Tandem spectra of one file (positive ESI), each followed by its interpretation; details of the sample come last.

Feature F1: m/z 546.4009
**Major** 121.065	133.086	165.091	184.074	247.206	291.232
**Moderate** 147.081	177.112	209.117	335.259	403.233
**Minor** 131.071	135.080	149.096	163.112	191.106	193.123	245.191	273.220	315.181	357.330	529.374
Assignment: Fragments with one fitting formula: 165.091 C10H13O2+, 133.086 C6H13O3+, 121.065 C8H9O+. Elutes at 7.2 min.

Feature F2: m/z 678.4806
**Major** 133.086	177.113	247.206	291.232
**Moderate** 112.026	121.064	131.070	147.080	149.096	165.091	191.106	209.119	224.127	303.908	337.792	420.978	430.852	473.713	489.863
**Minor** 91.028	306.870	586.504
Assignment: Tentatively CCCCCCCCCc1ccc(OCCOCCOCCOCCOCCOCCOCCOCCOCCOCCO)cc1 or a related isomer (C35H64O11, [M+NH4]+). Elutes at 7.5 min.
Structure candidates for C35H64O11 [M+NH4]+, most likely first: CCCCCCCCCc1ccc(OCCOCCOCCOCCOCCOCCOCCOCCOCCOCCO)cc1 0.34; CC(C)CC(C)CC(C)c1ccc(OCCOCCOCCOCCOCCOCCOCCOCCOCCOCCO)cc1 0.06; CCC(C)CCC(CC)c1ccc(OCCOCCOCCOCCOCCOCCOCCOCCOCCOCCO)cc1 0.06; CCCCCCC(C)(C)c1ccc(OCCOCCOCCOCCOCCOCCOCCOCCOCCOCCO)cc1 0.04; CC(C)CCCCCCc1ccc(OCCOCCOCCOCCOCCOCCOCCOCCOCCOCCO)cc1 0.03; something else 0.47
Peaks: 291.232: C19H31O2+; 247.206: C17H27O+; 177.113: C8H17O4+; 165.091: C10H13O2+; 149.096: C10H13O+; 147.080: C10H11O+; 133.086: C6H13O3+; 131.070: C6H11O3+; 121.064: C8H9O+

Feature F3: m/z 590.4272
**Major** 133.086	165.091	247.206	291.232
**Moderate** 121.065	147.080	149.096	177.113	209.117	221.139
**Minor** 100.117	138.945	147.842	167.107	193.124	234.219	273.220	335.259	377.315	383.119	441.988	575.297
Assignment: Tentatively CCCCCCCCCc1ccc(OCCOCCOCCOCCOCCOCCOCCOCCO)cc1 or a related isomer (C31H56O9, [M+NH4]+). Elutes at 7.6 min.
Structure candidates for C31H56O9 [M+NH4]+, most likely first: CCCCCCCCCc1ccc(OCCOCCOCCOCCOCCOCCOCCOCCO)cc1 0.29; CCC(C)CCC(CC)c1ccc(OCCOCCOCCOCCOCCOCCOCCOCCO)cc1 0.04; CCCCCCC(C)(C)c1ccc(OCCOCCOCCOCCOCCOCCOCCOCCO)cc1 0.04; CCCCC(CCCC)c1ccc(OCCOCCOCCOCCOCCOCCOCCOCCO)cc1 0.03; something else 0.60
Peaks: 291.232: C19H31O2+; 247.206: C17H27O+; 209.117: C12H17O3+; 165.091: C10H13O2+; 149.096: C10H13O+; 121.065: C8H9O+

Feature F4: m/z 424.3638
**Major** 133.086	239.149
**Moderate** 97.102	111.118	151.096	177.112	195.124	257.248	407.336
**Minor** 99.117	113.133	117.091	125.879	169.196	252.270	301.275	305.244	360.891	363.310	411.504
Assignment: Likely Laureth-5, CCCCCCCCCCCCOCCOCCOCCOCCOCCO or a close isomer (C22H46O6, [M+NH4]+). Elutes at 7.7 min.
Structure candidates for C22H46O6 [M+NH4]+, most likely first: Laureth-5, CCCCCCCCCCCCOCCOCCOCCOCCOCCO 0.77; something else 0.23
Peaks: 407.336: C22H47O6+; 239.149: C10H23O6+; 151.096: C6H15O4+; 111.118: C8H15+; 99.117: C7H15+; 97.102: C7H13+

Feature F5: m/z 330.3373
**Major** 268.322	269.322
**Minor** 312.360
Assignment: Composition C20H44NO2+; not identified further. Elutes at 7.5 min.

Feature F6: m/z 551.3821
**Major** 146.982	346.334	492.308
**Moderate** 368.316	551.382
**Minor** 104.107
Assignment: Tentative composition C32H52N2NaO4+. Another ion of the same compound would help confirm this. Elutes at 7.6 min.
Peaks: 551.382: C32H52N2NaO4+ precursor; 492.308: C29H43NNaO4+; 368.316: C22H42NO3+; 346.334: C23H42N2+•

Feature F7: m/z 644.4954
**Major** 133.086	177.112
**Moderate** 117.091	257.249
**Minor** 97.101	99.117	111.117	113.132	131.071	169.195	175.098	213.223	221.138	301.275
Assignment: Tentatively CCCCCCCCCCCCOCCOCCOCCOCCOCCOCCOCCOCCOCCOCCO or a related isomer (C32H66O11, [M+NH4]+). Class: Organooxygen compounds. Elutes at 7.2 min.
Structure candidates for C32H66O11 [M+NH4]+, most likely first: CCCCCCCCCCCCOCCOCCOCCOCCOCCOCCOCCOCCOCCOCCO 0.70; something else 0.30
Peaks: 257.249: C16H33O2+; 221.138: C10H21O5+; 177.112: C8H17O4+; 169.195: C12H25+; 133.086: C6H13O3+; 131.071: C6H11O3+; 117.091: C6H13O2+; 113.132: C8H17+; 111.117: C8H15+; 99.117: C7H15+; 97.101: C7H13+

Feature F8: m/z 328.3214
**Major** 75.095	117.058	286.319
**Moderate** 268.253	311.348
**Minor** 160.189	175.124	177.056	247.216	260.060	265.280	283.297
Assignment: Composition C20H42NO2+; not identified further. Elutes at 7.6 min.

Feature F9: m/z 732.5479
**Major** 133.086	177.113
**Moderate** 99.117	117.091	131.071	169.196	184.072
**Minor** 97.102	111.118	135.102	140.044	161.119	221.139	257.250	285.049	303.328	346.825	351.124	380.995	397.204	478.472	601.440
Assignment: Tentatively CCCCCCCCCCCCOCCOCCOCCOCCOCCOCCOCCOCCOCCOCCOCCOCCO or a related isomer (C36H74O13, [M+NH4]+). Class: Organooxygen compounds. Elutes at 7.0 min.
Structure candidates for C36H74O13 [M+NH4]+, most likely first: CCCCCCCCCCCCOCCOCCOCCOCCOCCOCCOCCOCCOCCOCCOCCOCCO 0.55; something else 0.45
Peaks: 177.113: C8H17O4+; 169.196: C12H25+; 133.086: C6H13O3+; 131.071: C6H11O3+; 117.091: C6H13O2+; 99.117: C7H15+; 97.102: C7H13+

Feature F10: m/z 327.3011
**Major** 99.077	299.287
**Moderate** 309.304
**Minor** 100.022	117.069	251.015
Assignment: Tentative composition C19H39N2O2+. Some main peaks are unassigned, so the spectrum may be mixed. Elutes at 7.3 min.

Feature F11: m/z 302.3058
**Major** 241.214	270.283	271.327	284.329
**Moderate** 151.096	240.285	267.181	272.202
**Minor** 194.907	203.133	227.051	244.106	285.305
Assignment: Composition C18H40NO2+; not identified further. Some main peaks are unassigned, so the spectrum may be mixed. Elutes at 7.2 min.

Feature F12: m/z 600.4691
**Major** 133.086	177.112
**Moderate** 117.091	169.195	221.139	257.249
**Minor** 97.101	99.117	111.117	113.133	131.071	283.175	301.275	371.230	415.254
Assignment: Likely Polidocanol, CCCCCCCCCCCCOCCOCCOCCOCCOCCOCCOCCOCCOCCO or a close isomer (C30H62O10, [M+NH4]+). Class: Organooxygen compounds. Elutes at 7.2 min.
Structure candidates for C30H62O10 [M+NH4]+, most likely first: Polidocanol, CCCCCCCCCCCCOCCOCCOCCOCCOCCOCCOCCOCCOCCO 0.76; something else 0.24
Peaks: 257.249: C16H33O2+; 221.139: C10H21O5+; 177.112: C8H17O4+; 169.195: C12H25+; 133.086: C6H13O3+; 131.071: C6H11O3+; 117.091: C6H13O2+; 97.101: C7H13+

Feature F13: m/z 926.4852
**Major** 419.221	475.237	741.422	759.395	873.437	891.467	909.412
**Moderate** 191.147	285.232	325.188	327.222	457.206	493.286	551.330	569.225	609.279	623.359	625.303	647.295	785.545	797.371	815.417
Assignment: Composition C57H68NO10+; not identified further. Class: Benzene and substituted derivatives. A better scan would help confirm this. Elutes at 7.3 min.
Peaks: 873.437: C57H61O8+; 815.417: C51H59O9+; 797.371: C50H53O9+; 759.395: C51H53NO5+•; 741.422: C45H59NO8+•; 623.359: C37H51O8+; 569.225: C30H35NO10+•; 551.330: C41H43O+; 475.237: C29H33NO5+•; 457.206: C22H33O10+; 419.221: C27H31O4+; 325.188: C17H27NO5+•

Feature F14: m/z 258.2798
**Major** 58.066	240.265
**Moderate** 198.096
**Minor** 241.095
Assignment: Composition C16H36NO+; not identified further. Some main peaks are unassigned, so the spectrum may be mixed. Elutes at 7.5 min.

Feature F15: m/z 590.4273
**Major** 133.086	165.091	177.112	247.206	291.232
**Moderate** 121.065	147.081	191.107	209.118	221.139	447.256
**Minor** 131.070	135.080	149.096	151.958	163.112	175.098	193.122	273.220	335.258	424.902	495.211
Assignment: Tentatively CCCCCCCCCc1ccc(OCCOCCOCCOCCOCCOCCOCCOCCO)cc1 or a related isomer (C31H56O9, [M+NH4]+). Elutes at 7.2 min.
Structure candidates for C31H56O9 [M+NH4]+, most likely first: CCCCCCCCCc1ccc(OCCOCCOCCOCCOCCOCCOCCOCCO)cc1 0.32; CCCCCCC(C)(C)c1ccc(OCCOCCOCCOCCOCCOCCOCCOCCO)cc1 0.06; CCC(C)CCC(CC)c1ccc(OCCOCCOCCOCCOCCOCCOCCOCCO)cc1 0.04; CCCCC(CCCC)c1ccc(OCCOCCOCCOCCOCCOCCOCCOCCO)cc1 0.04; CCCCCC(C)(CC)c1ccc(OCCOCCOCCOCCOCCOCCOCCOCCO)cc1 0.03; something else 0.51
Peaks: 291.232: C19H31O2+; 247.206: C17H27O+; 209.118: C12H17O3+; 191.107: C12H15O2+; 165.091: C10H13O2+; 149.096: C10H13O+; 147.081: C10H11O+; 121.065: C8H9O+

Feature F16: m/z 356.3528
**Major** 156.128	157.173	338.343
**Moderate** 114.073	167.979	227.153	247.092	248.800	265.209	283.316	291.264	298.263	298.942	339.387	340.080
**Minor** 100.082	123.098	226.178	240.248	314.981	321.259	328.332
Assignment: C22H46NO2+; most likely C22H45NO2 as [M+H]+. No structure assigned. Some main peaks are unassigned, so the spectrum may be mixed. Elutes at 7.6 min.

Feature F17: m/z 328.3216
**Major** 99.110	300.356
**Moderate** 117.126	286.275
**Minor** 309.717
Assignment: Composition C20H42NO2+; not identified further. Some main peaks are unassigned, so the spectrum may be mixed. Elutes at 7.3 min.

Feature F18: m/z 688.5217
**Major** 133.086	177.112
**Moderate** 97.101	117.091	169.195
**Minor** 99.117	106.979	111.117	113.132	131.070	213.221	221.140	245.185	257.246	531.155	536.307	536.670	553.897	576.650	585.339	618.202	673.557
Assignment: Tentatively CCCCCCCCCCCCOCCOCCOCCOCCOCCOCCOCCOCCOCCOCCOCCO or a related isomer (C34H70O12, [M+NH4]+). Class: Organooxygen compounds. Elutes at 7.1 min.
Structure candidates for C34H70O12 [M+NH4]+, most likely first: CCCCCCCCCCCCOCCOCCOCCOCCOCCOCCOCCOCCOCCOCCOCCO 0.68; something else 0.32
Peaks: 213.221: C14H29O+; 177.112: C8H17O4+; 169.195: C12H25+; 133.086: C6H13O3+; 117.091: C6H13O2+; 111.117: C8H15+; 97.101: C7H13+

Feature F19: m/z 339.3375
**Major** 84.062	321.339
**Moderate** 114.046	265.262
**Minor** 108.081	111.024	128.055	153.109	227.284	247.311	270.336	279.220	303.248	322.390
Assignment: Tentative composition C21H43N2O+. A better scan would help confirm this. Some main peaks are unassigned, so the spectrum may be mixed. Elutes at 7.1 min.

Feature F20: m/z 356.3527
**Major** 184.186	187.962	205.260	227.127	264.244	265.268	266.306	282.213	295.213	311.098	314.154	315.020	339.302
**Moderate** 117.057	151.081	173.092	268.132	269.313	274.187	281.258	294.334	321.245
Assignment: Tentative composition C22H46NO2+. Some main peaks are unassigned, so the spectrum may be mixed. Elutes at 7.2 min.

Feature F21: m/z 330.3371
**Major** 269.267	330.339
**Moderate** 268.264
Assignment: Tentative composition C20H44NO2+. A better scan would help confirm this. Elutes at 7.2 min.

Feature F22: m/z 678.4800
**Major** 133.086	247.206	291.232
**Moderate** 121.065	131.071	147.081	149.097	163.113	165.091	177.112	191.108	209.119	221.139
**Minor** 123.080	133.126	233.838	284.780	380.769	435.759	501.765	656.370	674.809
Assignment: Tentatively CCCCCCCCCc1ccc(OCCOCCOCCOCCOCCOCCOCCOCCOCCOCCO)cc1 or a related isomer (C35H64O11, [M+NH4]+). Class: Phenol ethers. Elutes at 7.1 min.
Structure candidates for C35H64O11 [M+NH4]+, most likely first: CCCCCCCCCc1ccc(OCCOCCOCCOCCOCCOCCOCCOCCOCCOCCO)cc1 0.34; CC(C)CC(C)CC(C)c1ccc(OCCOCCOCCOCCOCCOCCOCCOCCOCCOCCO)cc1 0.06; CCC(C)CCC(CC)c1ccc(OCCOCCOCCOCCOCCOCCOCCOCCOCCOCCO)cc1 0.06; CCCCCCC(C)(C)c1ccc(OCCOCCOCCOCCOCCOCCOCCOCCOCCOCCO)cc1 0.04; CC(C)CCCCCCc1ccc(OCCOCCOCCOCCOCCOCCOCCOCCOCCOCCO)cc1 0.03; something else 0.47
Peaks: 291.232: C19H31O2+; 247.206: C17H27O+; 221.139: C10H21O5+; 177.112: C8H17O4+; 165.091: C10H13O2+; 163.113: C11H15O+; 149.097: C10H13O+; 147.081: C10H11O+; 133.086: C6H13O3+; 131.071: C6H11O3+; 121.065: C8H9O+

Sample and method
Species: Homo sapiens
Instrument: LTQ Orbitrap Velos
Time: 48 h
Treatment: viral protein N plasmid
Strain: HEK293T
Material: cells
Title: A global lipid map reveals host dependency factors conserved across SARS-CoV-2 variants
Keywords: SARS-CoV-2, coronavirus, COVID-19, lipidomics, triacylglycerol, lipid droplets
